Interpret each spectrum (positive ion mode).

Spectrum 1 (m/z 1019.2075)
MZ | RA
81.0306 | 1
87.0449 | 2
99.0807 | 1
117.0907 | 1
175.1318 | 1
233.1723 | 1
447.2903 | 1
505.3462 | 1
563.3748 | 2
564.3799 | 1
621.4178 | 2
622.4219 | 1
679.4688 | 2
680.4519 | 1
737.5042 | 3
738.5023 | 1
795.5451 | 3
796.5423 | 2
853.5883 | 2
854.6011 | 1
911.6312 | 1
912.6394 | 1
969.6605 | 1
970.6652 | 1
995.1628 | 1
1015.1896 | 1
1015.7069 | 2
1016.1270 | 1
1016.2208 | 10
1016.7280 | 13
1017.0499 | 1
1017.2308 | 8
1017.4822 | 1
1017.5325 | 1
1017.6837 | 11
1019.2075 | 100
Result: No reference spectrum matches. No formula scored well. Fragments with one fitting formula: 117.0907 C6H13O2+, 99.0807 C6H11O+. It comes off at 10.3 min.

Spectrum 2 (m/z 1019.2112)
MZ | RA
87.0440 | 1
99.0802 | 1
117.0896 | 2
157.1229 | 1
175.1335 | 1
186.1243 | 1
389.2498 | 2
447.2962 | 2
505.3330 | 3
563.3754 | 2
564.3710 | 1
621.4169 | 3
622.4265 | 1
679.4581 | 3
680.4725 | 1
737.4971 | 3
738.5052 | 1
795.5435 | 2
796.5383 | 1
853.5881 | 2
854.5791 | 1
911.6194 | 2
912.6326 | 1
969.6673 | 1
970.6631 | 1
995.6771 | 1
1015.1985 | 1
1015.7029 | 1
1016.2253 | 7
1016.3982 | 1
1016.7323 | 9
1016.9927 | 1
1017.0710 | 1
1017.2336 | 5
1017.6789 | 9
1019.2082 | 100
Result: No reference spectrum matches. No formula scored well. Fragments with one fitting formula: 157.1229 C9H17O2+, 99.0802 C6H11O+, 87.0440 C4H7O2+. It comes off at 10.3 min.

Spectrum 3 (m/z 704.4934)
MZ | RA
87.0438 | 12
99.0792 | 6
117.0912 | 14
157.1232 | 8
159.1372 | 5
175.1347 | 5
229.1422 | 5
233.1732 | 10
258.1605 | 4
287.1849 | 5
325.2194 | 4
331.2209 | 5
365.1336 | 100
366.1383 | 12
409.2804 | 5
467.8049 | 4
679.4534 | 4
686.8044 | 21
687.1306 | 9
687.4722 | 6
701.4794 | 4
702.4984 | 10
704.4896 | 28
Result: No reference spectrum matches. No formula scored well. Fragments with one fitting formula: 117.0912 C6H13O2+, 87.0438 C4H7O2+. It comes off at 10.4 min.

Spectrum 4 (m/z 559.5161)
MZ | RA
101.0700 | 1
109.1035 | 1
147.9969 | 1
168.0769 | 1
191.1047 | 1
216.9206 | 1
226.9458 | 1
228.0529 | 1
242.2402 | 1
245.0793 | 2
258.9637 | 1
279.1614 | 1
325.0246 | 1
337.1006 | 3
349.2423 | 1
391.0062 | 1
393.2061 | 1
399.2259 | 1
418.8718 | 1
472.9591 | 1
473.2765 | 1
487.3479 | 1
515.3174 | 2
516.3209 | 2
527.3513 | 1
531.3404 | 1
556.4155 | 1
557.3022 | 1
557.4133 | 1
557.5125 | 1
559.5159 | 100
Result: The ion is C34H68N2NaO2+. This ion alone may not settle the call. It comes off at 10.4 min.

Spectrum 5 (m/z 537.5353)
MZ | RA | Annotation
281.2948 | 15 | C18H37N2+
282.2794 | 100 | C18H36NO+
283.2833 | 19 | 
299.3057 | 19 | C18H39N2O+
537.5373 | 42 | C34H69N2O2+ precursor
Result: Tentatively N-[2-(hexadecanoylamino)ethyl]hexadecanamide, CCCCCCCCCCCCCCCC(=O)NCCNC(=O)CCCCCCCCCCCCCCC or a related isomer (C34H68N2O2, [M+H]+). It comes off at 10.4 min.
Chance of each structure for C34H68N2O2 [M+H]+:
  N-[2-(hexadecanoylamino)ethyl]hexadecanamide, CCCCCCCCCCCCCCCC(=O)NCCNC(=O)CCCCCCCCCCCCCCC (68%)
  none of these (32%)

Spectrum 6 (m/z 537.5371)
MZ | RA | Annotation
281.2961 | 19 | C18H37N2+
282.2798 | 100 | C18H36NO+
283.2832 | 19 | 
299.3052 | 25 | C18H39N2O+
537.5359 | 65 | C34H69N2O2+ precursor
Result: Tentatively N-[2-(hexadecanoylamino)ethyl]hexadecanamide, CCCCCCCCCCCCCCCC(=O)NCCNC(=O)CCCCCCCCCCCCCCC or a related isomer (C34H68N2O2, [M+H]+). It comes off at 10.5 min.
Chance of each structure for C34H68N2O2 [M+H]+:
  N-[2-(hexadecanoylamino)ethyl]hexadecanamide, CCCCCCCCCCCCCCCC(=O)NCCNC(=O)CCCCCCCCCCCCCCC (68%)
  none of these (32%)

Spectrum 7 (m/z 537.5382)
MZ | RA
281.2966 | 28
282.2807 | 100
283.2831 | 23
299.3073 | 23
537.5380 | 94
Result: The ion is C34H69N2O2+. It comes off at 10.5 min.

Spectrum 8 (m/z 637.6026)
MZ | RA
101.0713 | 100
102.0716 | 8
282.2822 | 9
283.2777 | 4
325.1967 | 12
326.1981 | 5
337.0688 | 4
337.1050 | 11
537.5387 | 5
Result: Likely inorganic or metal-containing ion. A better scan would help confirm this. It comes off at 10.5 min.

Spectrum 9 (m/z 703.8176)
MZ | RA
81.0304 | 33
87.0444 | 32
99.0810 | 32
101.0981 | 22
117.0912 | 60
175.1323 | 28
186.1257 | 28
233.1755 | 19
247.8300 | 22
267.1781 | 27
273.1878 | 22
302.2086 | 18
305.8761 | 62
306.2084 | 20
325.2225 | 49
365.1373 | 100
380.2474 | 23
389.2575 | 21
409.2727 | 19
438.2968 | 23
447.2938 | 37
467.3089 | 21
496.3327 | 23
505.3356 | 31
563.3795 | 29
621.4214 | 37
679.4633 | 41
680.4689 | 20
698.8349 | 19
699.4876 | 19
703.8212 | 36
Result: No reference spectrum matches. No formula scored well. Fragments with one fitting formula: 117.0912 C6H13O2+, 87.0444 C4H7O2+. It comes off at 10.5 min.

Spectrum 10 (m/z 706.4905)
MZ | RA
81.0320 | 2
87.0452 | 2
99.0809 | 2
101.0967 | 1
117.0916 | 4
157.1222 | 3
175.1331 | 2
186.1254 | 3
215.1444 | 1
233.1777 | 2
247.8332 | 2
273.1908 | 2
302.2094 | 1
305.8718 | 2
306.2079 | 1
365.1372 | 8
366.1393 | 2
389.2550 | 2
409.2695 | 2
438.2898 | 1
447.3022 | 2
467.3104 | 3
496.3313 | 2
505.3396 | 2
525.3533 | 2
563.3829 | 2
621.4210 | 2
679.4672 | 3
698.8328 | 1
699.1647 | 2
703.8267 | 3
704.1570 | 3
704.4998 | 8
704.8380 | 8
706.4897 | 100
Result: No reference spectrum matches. No formula scored well. Fragments with one fitting formula: 157.1222 C9H17O2+, 117.0916 C6H13O2+, 99.0809 C6H11O+. It comes off at 10.5 min.

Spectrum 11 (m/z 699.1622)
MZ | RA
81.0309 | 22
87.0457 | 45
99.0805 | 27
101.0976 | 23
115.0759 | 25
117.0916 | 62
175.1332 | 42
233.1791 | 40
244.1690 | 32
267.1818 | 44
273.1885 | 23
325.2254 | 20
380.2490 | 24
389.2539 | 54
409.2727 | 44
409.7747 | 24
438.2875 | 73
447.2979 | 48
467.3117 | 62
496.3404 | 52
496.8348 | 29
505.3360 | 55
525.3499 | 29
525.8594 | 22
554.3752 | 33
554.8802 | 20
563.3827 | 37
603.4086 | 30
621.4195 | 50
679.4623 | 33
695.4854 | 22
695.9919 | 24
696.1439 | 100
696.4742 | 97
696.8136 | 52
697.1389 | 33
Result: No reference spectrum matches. No formula scored well. Fragments with one fitting formula: 117.0916 C6H13O2+, 115.0759 C6H11O2+, 99.0805 C6H11O+. It comes off at 10.5 min.

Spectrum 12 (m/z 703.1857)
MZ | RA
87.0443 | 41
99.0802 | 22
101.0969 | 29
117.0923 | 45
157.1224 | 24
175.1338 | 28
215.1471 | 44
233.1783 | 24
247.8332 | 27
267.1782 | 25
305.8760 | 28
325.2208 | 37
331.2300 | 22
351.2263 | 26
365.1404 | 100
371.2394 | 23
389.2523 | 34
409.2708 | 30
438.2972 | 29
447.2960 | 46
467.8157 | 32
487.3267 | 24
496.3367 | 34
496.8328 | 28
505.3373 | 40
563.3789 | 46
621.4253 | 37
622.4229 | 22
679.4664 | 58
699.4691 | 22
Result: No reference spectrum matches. No formula scored well. Fragments with one fitting formula: 157.1224 C9H17O2+, 99.0802 C6H11O+, 87.0443 C4H7O2+. It comes off at 10.5 min.

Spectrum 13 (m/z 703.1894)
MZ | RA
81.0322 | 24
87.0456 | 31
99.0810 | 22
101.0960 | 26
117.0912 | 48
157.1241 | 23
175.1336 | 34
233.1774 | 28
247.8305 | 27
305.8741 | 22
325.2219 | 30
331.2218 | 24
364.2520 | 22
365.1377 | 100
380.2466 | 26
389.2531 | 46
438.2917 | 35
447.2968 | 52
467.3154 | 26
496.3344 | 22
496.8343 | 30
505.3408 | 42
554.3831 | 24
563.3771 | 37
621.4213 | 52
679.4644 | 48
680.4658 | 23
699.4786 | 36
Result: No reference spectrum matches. No formula scored well. Fragments with one fitting formula: 117.0912 C6H13O2+, 101.0960 C6H13O+, 99.0810 C6H11O+. It comes off at 10.5 min.

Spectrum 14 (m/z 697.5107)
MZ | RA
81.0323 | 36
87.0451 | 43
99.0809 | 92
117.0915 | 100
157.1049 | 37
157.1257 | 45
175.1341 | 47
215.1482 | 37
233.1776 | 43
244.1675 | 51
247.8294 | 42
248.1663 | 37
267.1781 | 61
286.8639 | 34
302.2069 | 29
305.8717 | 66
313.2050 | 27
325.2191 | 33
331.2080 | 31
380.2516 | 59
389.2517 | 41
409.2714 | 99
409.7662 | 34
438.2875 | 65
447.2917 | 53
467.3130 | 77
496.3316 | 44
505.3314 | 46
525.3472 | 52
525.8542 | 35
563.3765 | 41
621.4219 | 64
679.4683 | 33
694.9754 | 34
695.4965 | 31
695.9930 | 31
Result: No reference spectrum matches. No formula scored well. Fragments with one fitting formula: 117.0915 C6H13O2+, 99.0809 C6H11O+. It comes off at 10.6 min.

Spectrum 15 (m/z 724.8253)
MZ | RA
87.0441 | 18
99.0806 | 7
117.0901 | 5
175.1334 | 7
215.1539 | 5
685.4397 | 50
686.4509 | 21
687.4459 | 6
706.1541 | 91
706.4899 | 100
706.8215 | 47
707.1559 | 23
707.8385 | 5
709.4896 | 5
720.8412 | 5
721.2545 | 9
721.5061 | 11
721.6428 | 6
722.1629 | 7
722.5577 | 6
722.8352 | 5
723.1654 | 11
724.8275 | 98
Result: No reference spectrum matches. No formula scored well. Fragments with one fitting formula: 99.0806 C6H11O+, 87.0441 C4H7O2+. It comes off at 10.6 min.

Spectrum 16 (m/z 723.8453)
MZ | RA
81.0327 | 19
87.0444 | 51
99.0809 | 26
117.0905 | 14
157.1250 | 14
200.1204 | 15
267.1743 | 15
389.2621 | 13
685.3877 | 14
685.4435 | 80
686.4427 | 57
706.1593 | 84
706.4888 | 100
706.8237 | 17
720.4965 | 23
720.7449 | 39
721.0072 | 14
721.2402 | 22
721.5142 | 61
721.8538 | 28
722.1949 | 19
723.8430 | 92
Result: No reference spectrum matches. No formula scored well. Fragments with one fitting formula: 99.0809 C6H11O+, 87.0444 C4H7O2+. It comes off at 10.7 min.

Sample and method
Source: Homo sapiens
Mass spectrometer: maXis
Preparation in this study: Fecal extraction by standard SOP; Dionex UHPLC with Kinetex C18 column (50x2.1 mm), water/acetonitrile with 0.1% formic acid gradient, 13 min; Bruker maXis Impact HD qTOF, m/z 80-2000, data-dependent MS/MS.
Material: feces
Study: Danone fermentation study
